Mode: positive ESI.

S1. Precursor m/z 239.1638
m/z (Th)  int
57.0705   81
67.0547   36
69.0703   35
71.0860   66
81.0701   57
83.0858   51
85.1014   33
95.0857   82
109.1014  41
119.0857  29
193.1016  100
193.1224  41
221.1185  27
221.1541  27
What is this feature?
Neutral losses: H2O to 221.1541, C2H6O to 193.1224. By mass alone: 119.0857 C9H11+, 109.1014 C8H13+, 95.0857 C7H11+, 85.1014 C6H13+, 83.0858 C6H11+, 81.0701 C6H9+, 71.0860 C5H11+, 69.0703 C5H9+, 67.0547 C5H7+, 57.0705 C4H9+. Observed at 0.3 min.

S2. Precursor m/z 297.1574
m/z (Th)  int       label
57.0705   7         C4H9+
81.0701   19        C6H9+
83.0860   7         C6H11+
93.0701   10        C7H9+
95.0859   8         C7H11+
99.0807   24        C6H11O+ loss of C7H10N4O3
107.0493  10        C7H7O+ loss of C6H14N4O3
121.1012  8         C9H13+ loss of C4H8N4O4
181.0723  100       C7H9N4O2+ loss of C6H12O2
193.0725  12        C8H9N4O2+ loss of C5H12O2
211.0825  10        C8H11N4O3+ loss of C5H10O
215.0504  8
261.1337  8
279.1446  26        C13H19N4O3+ loss of H2O
Best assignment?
Likely formula C13H20N4O4 ([M+H]+, ion C13H21N4O4+). Likely class: Imidazopyrimidines. Observed at 0.3 min.
Possible structures for C13H20N4O4 [M+H]+ (probability): 1-(5,6-dihydroxyhexyl)-3,7-dimethylpurine-2,6-dione, Cn1cnc2c1c(=O)n(CCCCC(O)CO)c(=O)n2C (14%); 1-(4,5-dihydroxyhexyl)-3,7-dimethylpurine-2,6-dione, CC(O)C(O)CCCn1c(=O)c2c(ncn2C)n(C)c1=O (5%); something else (81%)

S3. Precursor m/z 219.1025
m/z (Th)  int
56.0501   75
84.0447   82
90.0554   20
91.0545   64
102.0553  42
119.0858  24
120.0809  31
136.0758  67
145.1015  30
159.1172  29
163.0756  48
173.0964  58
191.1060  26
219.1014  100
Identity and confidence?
Neutral losses: CH2O2 to 173.0964, C2H2O3 to 145.1015. By mass alone: 159.1172 C12H15+, 145.1015 C11H13+, 119.0858 C9H11+, 91.0545 C7H7+, 84.0447 C4H6NO+, 56.0501 C3H6N+. Often a marker: 91.0545 (benzyl or tropylium), 84.0447 (glutamate or glutamine fragment); isomers are possible. Observed at 0.4 min.

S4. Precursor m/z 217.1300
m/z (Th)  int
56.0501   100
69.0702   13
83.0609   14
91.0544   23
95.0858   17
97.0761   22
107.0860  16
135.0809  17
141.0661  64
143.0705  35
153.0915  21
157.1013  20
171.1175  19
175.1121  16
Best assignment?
Tentative formulas, best first: C8H17N4O3+ (72% of fragment height). By mass alone: 143.0705 C7H11O3+, 141.0661 C6H9N2O2+, 135.0809 C9H11O+, 107.0860 C8H11+, 97.0761 C5H9N2+, 95.0858 C7H11+, 91.0544 C7H7+, 83.0609 C4H7N2+, 69.0702 C5H9+, 56.0501 C3H6N+. Often a marker: 91.0544 (benzyl or tropylium); isomers are possible. Observed at 0.4 min.

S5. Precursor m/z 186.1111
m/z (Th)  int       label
69.0704   6         C5H9+ loss of C4H7NO3
83.0859   36        C6H11+ loss of C3H5NO3
86.0967   7         C5H12N+ loss of C4H4O3
98.0603   9         C5H8NO+ loss of C4H8O2
100.0759  6         C5H10NO+ loss of C4H6O2
107.0859  5         C8H11+ loss of CH5NO3
110.9903  6
111.0807  6         C7H11O+ loss of C2H5NO2
121.1013  5
125.1076  23
126.0916  100       C7H12NO+ loss of C2H4O2
127.0951  14
143.1183  11
170.0579  5
What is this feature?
Likely formula C9H15NO3 ([M+H]+, ion C9H16NO3+). Observed at 0.5 min.

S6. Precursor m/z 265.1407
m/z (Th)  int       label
84.0447   21        C4H6NO+ loss of C6H15NO5
85.0287   8         C4H5O2+ loss of C6H16N2O4
85.0651   5         C5H9O+ loss of C5H12N2O5
88.0396   10        C3H6NO2+ loss of C7H15NO4
91.0545   16        C7H7+ loss of C3H14N2O6
102.0552  5         C4H8NO2+ loss of C6H13NO4
114.0552  6         C5H8NO2+ loss of C5H13NO4
120.0811  11        C8H10N+ loss of C2H11NO6
129.0661  9         C5H9N2O2+ loss of C5H12O4
130.0502  100       C5H8NO3+ loss of C5H13NO3
136.0761  13        C8H10NO+ loss of C2H11NO5
147.0768  7         C5H11N2O3+ loss of C5H10O3
151.0757  8         C9H11O2+ loss of CH10N2O4
197.9852  7
Best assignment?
Tentative composition C10H21N2O6+. This ion alone may not settle the call. Observed at 0.6 min.

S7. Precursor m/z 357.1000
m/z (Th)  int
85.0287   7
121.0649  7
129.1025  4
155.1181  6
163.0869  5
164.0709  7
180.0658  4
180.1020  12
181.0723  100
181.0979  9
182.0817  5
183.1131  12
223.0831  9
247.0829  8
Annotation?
By mass alone: 155.1181 C8H15N2O+, 121.0649 C8H9O+, 85.0287 C4H5O2+. Observed at 0.7 min.

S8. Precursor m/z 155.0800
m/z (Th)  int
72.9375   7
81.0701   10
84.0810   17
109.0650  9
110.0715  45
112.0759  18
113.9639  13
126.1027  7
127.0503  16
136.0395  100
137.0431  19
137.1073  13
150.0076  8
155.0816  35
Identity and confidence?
By mass alone: 127.0503 C5H7N2O2+, 112.0759 C6H10NO+, 110.0715 C5H8N3+, 109.0650 C7H9O+, 84.0810 C5H10N+, 81.0701 C6H9+. Often a marker: 110.0715 (histidine immonium), 84.0810 (lysine or pipecolate immonium); isomers are possible. Observed at 0.7 min.

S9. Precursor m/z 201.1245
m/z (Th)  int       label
60.0450   17        C2H6NO+ loss of C7H11NO2
86.0967   78        C5H12N+ loss of C4H5NO3
119.0858  23
125.0236  45
129.1024  31        C6H13N2O+ loss of C3H4O2
137.0963  35
154.0865  56        C8H12NO2+ loss of CH5NO
156.1386  39
165.0914  17
173.1288  21        C8H17N2O2+ loss of CO
184.0433  36
184.0609  100
184.0966  17        C9H14NO3+ loss of NH3
201.1242  29        C9H17N2O3+ precursor
Which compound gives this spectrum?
Tentative composition C9H17N2O3+. This scan alone may not settle the call. Observed at 0.7 min.

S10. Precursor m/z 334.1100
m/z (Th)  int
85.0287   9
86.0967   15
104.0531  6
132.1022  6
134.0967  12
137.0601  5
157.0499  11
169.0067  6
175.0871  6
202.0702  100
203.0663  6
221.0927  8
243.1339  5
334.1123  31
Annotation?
By mass alone: 157.0499 C7H9O4+, 134.0967 C9H12N+, 132.1022 C6H14NO2+, 86.0967 C5H12N+, 85.0287 C4H5O2+. Often a marker: 86.0967 (leucine or isoleucine immonium); isomers are possible. Observed at 0.7 min.

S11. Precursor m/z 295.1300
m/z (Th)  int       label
60.0814   6         C3H10N+
84.0447   21        C4H6NO+
85.0287   43        C4H5O2+
100.0758  9         C5H10NO+ loss of C9H9NO4
107.0493  6         C7H7O+ loss of C7H12N2O4
114.0664  7
120.0810  100       C8H10N+ phenylalanine immonium
121.0286  7         C7H5O2+ loss of C7H14N2O3
130.0502  9         C5H8NO3+ loss of C9H11NO2
150.0778  67
166.0867  58        C9H12NO2+ loss of C5H7NO3
186.0917  8         C12H12NO+ loss of C2H7NO4
232.0970  7         C13H14NO3+ loss of CH5NO2
295.1282  9         C14H19N2O5+ precursor
Which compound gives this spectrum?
[M+H]+ of C14H18N2O5, probably Glutamylphenylalanine, NC(CCC(=O)NC(Cc1ccccc1)C(=O)O)C(=O)O. Likely class: Carboxylic acids and derivatives. Observed at 0.7 min.
Possible structures for C14H18N2O5 [M+H]+ (probability): Glutamylphenylalanine, NC(CCC(=O)NC(Cc1ccccc1)C(=O)O)C(=O)O (74%); something else (26%)

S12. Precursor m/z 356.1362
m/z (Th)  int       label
85.0287   49        C4H5O2+
121.0287  16        C7H5O2+
121.0650  70        C8H9O+
136.0621  15
138.0916  21        C8H12NO+
141.0186  15        C6H5O4+
162.0553  34        C9H8NO2+ loss of C7H14O6
163.0869  18
164.0710  26        C9H10NO2+ loss of C7H12O6
180.0660  47        C9H10NO3+ loss of C7H12O5
180.1021  100       C10H14NO2+ loss of C6H8O6
181.0726  17
181.0963  26
183.1132  27
Annotation?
Tentative composition C16H22NO8+. This scan alone may not settle the call. Observed at 0.7 min.

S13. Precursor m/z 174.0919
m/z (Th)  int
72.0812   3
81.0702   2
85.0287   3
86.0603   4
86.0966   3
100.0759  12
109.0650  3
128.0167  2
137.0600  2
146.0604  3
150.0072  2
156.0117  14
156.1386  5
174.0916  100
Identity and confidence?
Tentative composition C11H12NO+. This scan alone may not settle the call. Observed at 0.8 min.

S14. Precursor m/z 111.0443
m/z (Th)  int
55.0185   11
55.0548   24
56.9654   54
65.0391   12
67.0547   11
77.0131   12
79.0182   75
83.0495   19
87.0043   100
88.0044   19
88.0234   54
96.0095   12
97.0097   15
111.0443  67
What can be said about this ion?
Ion formula C6H7O2+; adduct and structure open. Observed at 0.8 min.

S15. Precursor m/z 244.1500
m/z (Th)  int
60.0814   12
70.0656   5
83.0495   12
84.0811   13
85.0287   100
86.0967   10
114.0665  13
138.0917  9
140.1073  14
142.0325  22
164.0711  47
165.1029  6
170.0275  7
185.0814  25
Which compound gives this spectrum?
By mass alone: 140.1073 C8H14NO+, 138.0917 C8H12NO+, 114.0665 C4H8N3O+, 86.0967 C5H12N+, 84.0811 C5H10N+, 83.0495 C5H7O+, 60.0814 C3H10N+. Observed at 0.8 min.

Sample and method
Species: Homo sapiens
Mass spectrometer: Q Exactive
Extract: methanol
Material: urine
Method: C18 positive ESI, Q Exactive
Clinical group: healthy
Dataset: Amerindians UrbanizationGradient
Accession: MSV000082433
